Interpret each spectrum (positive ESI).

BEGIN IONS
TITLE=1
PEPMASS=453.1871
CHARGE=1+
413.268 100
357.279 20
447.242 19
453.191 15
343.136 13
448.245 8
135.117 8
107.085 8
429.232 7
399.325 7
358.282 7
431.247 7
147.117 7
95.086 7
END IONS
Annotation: By mass alone: 147.117 C11H15+, 135.117 C10H15+, 107.085 C8H11+, 95.086 C7H11+. Formula: undetermined. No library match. It comes off at 5.2 min.

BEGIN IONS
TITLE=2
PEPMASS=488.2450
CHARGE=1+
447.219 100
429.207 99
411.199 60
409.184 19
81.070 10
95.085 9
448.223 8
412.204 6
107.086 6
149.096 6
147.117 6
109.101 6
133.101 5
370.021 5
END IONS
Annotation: By mass alone: 149.096 C10H13O+, 147.117 C11H15+, 133.101 C10H13+, 109.101 C8H13+, 107.086 C8H11+, 95.085 C7H11+, 81.070 C6H9+. Formula: undetermined. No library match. It comes off at 5.2 min.

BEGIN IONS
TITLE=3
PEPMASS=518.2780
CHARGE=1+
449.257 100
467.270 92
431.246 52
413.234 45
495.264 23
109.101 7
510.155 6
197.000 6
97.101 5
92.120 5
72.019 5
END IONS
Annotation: By mass alone: 109.101 C8H13+, 97.101 C7H13+. Formula: undetermined. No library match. It comes off at 5.0 min.

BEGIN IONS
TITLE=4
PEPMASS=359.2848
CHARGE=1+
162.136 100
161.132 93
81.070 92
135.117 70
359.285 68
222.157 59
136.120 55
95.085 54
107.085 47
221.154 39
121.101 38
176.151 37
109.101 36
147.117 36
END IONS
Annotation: By mass alone: 147.117 C11H15+, 135.117 C10H15+, 121.101 C9H13+, 109.101 C8H13+, 107.085 C8H11+, 95.085 C7H11+, 81.070 C6H9+. Formula: undetermined. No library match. It comes off at 5.1 min.

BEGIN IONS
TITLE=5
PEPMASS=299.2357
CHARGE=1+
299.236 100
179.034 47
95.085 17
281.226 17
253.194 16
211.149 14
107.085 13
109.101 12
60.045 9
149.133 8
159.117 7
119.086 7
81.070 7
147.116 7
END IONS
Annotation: Tentative composition C21H31O+. Confidence 0.80. It comes off at 5.1 min.
Peak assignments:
- m/z 81.070 C6H9+
- m/z 95.085 C7H11+
- m/z 107.085 C8H11+
- m/z 109.101 C8H13+
- m/z 119.086 C9H11+
- m/z 147.116 C11H15+
- m/z 149.133 C11H17+
- m/z 159.117 C12H15+
- m/z 253.194 C19H25+ (loss of C2H6O)
- m/z 281.226 C21H29+ (loss of H2O)
- m/z 299.236 C21H31O+ precursor

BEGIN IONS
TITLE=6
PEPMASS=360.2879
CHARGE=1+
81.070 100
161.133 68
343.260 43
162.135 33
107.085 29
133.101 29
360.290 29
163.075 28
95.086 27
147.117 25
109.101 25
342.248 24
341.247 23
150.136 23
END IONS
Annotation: Tentative composition C23H38NO2+. Confidence 0.72. It comes off at 5.2 min.
Peak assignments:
- m/z 81.070 C6H9+
- m/z 95.086 C7H11+
- m/z 107.085 C8H11+
- m/z 109.101 C8H13+
- m/z 133.101 C10H13+
- m/z 147.117 C11H15+
- m/z 161.133 C12H17+
- m/z 163.075 C10H11O2+
- m/z 360.290 C23H38NO2+ precursor

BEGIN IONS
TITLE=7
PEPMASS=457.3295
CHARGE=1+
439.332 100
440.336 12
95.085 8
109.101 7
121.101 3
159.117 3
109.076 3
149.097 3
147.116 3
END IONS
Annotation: Tentative composition C29H45O4+. A better scan would help confirm this. Much of the strong signal is not assigned to this ion. It comes off at 5.1 min.

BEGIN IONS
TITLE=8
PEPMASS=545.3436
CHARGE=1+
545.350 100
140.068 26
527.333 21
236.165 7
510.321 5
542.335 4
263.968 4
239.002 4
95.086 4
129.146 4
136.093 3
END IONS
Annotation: Neutral losses: H2O to 527.333. By mass alone: 95.086 C7H11+. Formula: undetermined. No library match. It comes off at 5.0 min.

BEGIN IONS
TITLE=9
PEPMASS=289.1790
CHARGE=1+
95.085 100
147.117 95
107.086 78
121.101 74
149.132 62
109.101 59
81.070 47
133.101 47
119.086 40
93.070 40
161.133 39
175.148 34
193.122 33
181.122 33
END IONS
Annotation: Tentative composition C18H25O3+. A better scan would help confirm this. Confidence 0.88. It comes off at 5.1 min.
Peak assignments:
- m/z 81.070 C6H9+
- m/z 93.070 C7H9+
- m/z 95.085 C7H11+
- m/z 107.086 C8H11+
- m/z 109.101 C8H13+
- m/z 119.086 C9H11+
- m/z 121.101 C9H13+
- m/z 133.101 C10H13+
- m/z 147.117 C11H15+
- m/z 149.132 C11H17+
- m/z 161.133 C12H17+
- m/z 175.148 C13H19+
- m/z 181.122 C11H17O2+
- m/z 193.122 C12H17O2+ (loss of C6H8O)

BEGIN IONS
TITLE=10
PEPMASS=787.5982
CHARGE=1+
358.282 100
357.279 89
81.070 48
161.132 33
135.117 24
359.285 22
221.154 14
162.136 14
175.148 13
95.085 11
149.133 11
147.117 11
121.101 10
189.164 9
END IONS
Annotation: Ion formula C48H81O8+; adduct and structure open. The selected precursor is its M+2 isotope peak. Confidence 0.94. It comes off at 5.2 min.

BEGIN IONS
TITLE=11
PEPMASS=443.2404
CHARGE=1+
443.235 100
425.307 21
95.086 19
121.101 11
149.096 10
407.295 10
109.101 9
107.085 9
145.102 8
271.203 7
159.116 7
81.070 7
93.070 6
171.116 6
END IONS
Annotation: By mass alone: 171.116 C13H15+, 159.116 C12H15+, 149.096 C10H13O+, 145.102 C11H13+, 121.101 C9H13+, 109.101 C8H13+, 107.085 C8H11+, 95.086 C7H11+, 93.070 C7H9+, 81.070 C6H9+. Formula: undetermined. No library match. It comes off at 5.1 min.

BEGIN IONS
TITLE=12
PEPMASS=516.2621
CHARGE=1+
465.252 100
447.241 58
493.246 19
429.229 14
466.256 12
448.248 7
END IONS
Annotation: Tentative formulas, best first: C25H42NO8S+ (score 0.65, explains 74%). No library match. It comes off at 5.2 min.

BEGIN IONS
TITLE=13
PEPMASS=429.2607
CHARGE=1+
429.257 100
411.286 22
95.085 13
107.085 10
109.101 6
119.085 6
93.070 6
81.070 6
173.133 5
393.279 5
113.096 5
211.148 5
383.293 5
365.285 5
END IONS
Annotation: By mass alone: 173.133 C13H17+, 119.085 C9H11+, 113.096 C7H13O+, 109.101 C8H13+, 107.085 C8H11+, 95.085 C7H11+, 93.070 C7H9+, 81.070 C6H9+. Formula: undetermined. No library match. It comes off at 5.0 min.

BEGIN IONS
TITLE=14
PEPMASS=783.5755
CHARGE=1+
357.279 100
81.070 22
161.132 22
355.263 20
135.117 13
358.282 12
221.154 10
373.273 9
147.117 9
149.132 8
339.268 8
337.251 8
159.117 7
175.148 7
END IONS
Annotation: Tentative composition C48H79O8+. Confidence 0.58. It comes off at 5.2 min.
Peak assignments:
- m/z 81.070 C6H9+
- m/z 135.117 C10H15+
- m/z 147.117 C11H15+
- m/z 149.132 C11H17+
- m/z 159.117 C12H15+
- m/z 161.132 C12H17+
- m/z 175.148 C13H19+
- m/z 221.154 C14H21O2+
- m/z 339.268 C24H35O+
- m/z 355.263 C24H35O2+
- m/z 357.279 C24H37O2+
- m/z 373.273 C24H37O3+
Ranked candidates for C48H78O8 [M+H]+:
- CC(CCC(=O)O)C1CCC2C3C(O)CC4CC(OC(=O)CCC(C)C5CCC6C7C(O)CC8CC(O)CCC8(C)C7CC(O)C56C)CCC4(C)C3CCC12C: 0.08
- CC(CCC(=O)OC1CCC2(C)C(C1)CC(O)C1C2CC(O)C2(C)C(C(C)CCC(=O)O)CCC12)C1CCC2C3CCC4CC(O)CCC4(C)C3CC(O)C12C: 0.03
- other: 0.89

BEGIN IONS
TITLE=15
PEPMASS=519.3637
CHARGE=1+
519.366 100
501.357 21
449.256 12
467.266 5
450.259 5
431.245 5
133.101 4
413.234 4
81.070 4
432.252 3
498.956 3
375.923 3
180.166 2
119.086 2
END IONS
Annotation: C29H52NaO6+; most likely C29H52O6 as [M+Na]+. No structure assigned. It comes off at 5.2 min.

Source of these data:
Source: Rattus norvegicus
MS platform: maXis
Preparation in this study: Fecal pellets (50 mg) extracted in 50% MeOH with bead homogenization, lyophilized and resuspended. Kinetex C18 UHPLC with a water/acetonitrile formic acid gradient, positive ESI, data-dependent MS/MS.
Material: feces
Method: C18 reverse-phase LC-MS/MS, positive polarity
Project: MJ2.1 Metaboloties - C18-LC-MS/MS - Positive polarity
